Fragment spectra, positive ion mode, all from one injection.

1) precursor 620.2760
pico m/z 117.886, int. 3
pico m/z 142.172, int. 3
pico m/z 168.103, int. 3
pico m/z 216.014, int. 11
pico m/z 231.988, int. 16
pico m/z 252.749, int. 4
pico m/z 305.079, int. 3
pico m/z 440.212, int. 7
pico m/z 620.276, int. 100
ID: Precursor loses C6H12O6 to 440.212. Tentative formulas, best first: C23H53NNaO10P2S+ 0.81. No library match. It comes off at 93 s.

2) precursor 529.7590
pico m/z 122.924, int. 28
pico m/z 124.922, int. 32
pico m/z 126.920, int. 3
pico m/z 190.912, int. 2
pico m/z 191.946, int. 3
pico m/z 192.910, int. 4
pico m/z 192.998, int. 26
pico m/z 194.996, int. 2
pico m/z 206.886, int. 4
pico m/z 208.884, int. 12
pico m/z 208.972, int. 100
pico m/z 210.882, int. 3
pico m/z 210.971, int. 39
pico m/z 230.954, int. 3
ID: Likely inorganic or metal-containing ion. Confidence 0.80. It comes off at 98 s.

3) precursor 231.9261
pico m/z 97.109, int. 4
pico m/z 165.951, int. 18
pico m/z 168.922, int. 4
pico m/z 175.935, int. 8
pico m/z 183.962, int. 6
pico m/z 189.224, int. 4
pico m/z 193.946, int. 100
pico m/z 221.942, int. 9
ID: Likely inorganic or metal-containing ion. Confidence 0.80. It comes off at 91 s.

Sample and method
Species: Sorghum bicolor
Mass spectrometer: Orbitrap Fusion
Strain: accession PI56
Method: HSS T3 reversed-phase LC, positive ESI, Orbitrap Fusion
Material: root
Study: Sorghum Root Metabolomics
Tags: Sorghum, root, plant
